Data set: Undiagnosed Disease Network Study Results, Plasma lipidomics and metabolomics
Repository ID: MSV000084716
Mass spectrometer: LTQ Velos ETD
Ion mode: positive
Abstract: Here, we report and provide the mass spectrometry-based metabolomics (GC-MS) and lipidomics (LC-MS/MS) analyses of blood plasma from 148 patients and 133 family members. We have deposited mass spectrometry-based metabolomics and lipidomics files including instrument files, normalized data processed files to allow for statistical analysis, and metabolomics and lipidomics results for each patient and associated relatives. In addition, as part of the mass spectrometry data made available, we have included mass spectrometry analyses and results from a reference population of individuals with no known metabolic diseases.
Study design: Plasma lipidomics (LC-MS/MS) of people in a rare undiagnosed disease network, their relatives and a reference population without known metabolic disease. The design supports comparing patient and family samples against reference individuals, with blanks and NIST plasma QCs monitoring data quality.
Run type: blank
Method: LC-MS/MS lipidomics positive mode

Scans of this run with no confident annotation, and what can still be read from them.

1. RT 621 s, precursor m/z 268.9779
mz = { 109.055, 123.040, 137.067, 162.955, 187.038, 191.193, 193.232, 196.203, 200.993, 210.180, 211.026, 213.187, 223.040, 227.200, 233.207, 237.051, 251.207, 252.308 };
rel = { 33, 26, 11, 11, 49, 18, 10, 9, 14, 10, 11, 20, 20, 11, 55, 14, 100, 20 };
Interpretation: Likely inorganic or metal-containing ion. This scan alone may not settle the call.

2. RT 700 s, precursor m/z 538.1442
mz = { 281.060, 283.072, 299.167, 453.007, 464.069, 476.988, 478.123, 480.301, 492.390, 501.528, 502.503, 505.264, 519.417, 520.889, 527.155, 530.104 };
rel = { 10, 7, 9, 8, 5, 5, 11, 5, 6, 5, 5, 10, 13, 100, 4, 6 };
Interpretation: Likely siloxane background ion. This scan alone may not settle the call.

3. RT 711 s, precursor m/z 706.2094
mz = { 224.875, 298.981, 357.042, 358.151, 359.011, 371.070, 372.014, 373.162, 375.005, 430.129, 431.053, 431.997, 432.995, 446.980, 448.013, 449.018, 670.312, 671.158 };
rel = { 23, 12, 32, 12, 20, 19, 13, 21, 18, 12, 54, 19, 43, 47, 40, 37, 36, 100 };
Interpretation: Candidate ion formulas, none certain: C40H36NO9S+ (86% of fragment height). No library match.

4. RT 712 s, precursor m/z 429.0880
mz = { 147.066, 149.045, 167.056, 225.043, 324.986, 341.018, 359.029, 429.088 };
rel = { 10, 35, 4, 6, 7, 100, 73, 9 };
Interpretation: Likely siloxane background ion.

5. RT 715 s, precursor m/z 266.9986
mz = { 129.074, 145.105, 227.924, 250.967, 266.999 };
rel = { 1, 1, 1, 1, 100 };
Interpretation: Likely inorganic or metal-containing ion.

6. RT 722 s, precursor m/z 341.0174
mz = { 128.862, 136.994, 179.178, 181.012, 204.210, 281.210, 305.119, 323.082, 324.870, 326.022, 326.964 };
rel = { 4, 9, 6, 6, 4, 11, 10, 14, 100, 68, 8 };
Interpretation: Likely inorganic or metal-containing ion. This scan alone may not settle the call.

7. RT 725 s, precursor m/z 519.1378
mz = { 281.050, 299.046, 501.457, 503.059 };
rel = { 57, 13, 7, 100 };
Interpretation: Likely siloxane background ion. This scan alone may not settle the call.

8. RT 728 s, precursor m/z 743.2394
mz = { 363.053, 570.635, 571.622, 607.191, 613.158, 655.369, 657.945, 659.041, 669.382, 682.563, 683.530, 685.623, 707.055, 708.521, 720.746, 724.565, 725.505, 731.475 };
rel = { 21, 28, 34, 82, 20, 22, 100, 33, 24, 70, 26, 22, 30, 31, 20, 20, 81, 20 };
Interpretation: Ion formula probably C33H43O19+. Much of the strong signal is not assigned to this ion.

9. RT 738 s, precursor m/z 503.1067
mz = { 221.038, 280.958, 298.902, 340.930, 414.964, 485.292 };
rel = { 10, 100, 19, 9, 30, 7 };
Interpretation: Likely siloxane background ion. This scan alone may not settle the call.

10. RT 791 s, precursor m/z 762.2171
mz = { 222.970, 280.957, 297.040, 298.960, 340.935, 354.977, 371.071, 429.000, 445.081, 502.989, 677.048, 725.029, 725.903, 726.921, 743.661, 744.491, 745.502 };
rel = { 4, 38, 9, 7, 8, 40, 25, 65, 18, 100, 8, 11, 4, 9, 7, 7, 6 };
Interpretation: Likely siloxane background ion. This scan alone may not settle the call.

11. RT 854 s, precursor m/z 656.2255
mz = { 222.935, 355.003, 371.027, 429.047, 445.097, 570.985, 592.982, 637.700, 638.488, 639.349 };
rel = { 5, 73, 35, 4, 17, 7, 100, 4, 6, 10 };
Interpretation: Likely siloxane background ion. This scan alone may not settle the call.

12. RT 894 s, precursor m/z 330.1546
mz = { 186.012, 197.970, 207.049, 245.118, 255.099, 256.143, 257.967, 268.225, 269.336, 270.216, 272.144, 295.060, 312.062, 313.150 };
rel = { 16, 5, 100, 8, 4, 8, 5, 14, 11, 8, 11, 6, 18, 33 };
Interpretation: Candidate ion formulas, none certain: C15H24NO7+ (32% of fragment height). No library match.

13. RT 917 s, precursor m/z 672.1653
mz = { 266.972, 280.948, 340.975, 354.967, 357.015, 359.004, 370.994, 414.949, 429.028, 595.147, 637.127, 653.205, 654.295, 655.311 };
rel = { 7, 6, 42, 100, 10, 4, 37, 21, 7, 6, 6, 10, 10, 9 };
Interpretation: Likely siloxane background ion. This scan alone may not settle the call.

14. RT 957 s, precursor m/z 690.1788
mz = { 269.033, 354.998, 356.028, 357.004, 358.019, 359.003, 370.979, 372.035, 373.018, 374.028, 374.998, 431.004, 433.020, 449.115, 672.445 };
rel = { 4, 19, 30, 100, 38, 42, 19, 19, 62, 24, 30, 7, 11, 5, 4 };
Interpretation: Candidate ion formulas, none certain: C28H37NO17P+ (93% of fragment height). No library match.

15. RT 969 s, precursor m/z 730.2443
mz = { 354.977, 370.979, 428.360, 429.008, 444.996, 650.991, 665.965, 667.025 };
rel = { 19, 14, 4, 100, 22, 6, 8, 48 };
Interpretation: Likely siloxane background ion. This scan alone may not settle the call.

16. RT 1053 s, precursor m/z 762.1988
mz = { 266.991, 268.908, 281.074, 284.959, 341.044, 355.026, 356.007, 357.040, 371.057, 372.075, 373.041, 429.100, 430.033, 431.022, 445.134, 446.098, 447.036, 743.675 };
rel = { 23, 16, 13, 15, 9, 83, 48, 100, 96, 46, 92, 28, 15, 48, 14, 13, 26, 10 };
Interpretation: Likely siloxane background ion. This scan alone may not settle the call.

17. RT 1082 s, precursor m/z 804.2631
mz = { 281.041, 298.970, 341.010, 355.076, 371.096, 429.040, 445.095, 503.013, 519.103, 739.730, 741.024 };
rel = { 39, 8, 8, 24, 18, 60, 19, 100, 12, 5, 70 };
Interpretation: Likely siloxane background ion. This scan alone may not settle the call.

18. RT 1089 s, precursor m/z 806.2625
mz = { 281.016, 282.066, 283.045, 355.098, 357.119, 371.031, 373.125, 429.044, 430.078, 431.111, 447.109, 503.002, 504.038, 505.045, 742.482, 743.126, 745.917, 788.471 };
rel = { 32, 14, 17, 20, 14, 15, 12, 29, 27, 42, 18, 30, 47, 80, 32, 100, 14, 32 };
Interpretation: Likely siloxane background ion. This scan alone may not settle the call.

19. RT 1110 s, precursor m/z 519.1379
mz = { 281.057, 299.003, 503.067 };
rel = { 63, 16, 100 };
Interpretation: Likely siloxane background ion. This scan alone may not settle the call.

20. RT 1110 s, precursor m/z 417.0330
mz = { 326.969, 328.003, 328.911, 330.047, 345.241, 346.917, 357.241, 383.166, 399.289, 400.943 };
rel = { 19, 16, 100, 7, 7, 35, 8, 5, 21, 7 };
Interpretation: Likely inorganic or metal-containing ion. This scan alone may not settle the call.

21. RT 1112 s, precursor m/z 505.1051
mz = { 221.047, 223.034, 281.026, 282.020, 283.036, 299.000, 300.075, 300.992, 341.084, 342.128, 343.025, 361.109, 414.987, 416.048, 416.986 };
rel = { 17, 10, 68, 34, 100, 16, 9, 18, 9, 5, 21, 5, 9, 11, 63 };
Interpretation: Likely siloxane background ion. This scan alone may not settle the call.

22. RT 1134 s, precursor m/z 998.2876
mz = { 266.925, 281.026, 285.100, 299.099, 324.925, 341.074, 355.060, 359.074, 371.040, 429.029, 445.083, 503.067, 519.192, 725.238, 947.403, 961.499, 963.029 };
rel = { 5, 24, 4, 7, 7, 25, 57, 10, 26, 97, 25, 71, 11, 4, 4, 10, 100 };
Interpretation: Likely siloxane background ion. This scan alone may not settle the call.

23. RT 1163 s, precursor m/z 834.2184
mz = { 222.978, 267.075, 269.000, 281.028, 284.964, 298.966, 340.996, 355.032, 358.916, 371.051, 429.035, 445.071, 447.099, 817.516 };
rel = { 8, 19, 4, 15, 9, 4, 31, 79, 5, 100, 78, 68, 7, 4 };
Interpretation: Likely siloxane background ion. This scan alone may not settle the call.

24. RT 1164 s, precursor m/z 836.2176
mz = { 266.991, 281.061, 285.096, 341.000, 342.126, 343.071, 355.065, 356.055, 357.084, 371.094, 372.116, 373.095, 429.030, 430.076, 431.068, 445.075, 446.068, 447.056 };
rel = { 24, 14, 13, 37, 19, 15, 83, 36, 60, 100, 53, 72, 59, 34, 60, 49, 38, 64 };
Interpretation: Likely siloxane background ion. This scan alone may not settle the call.

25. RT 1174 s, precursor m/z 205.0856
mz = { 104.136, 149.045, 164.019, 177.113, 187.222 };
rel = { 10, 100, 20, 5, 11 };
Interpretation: Likely siloxane background ion. This scan alone may not settle the call.
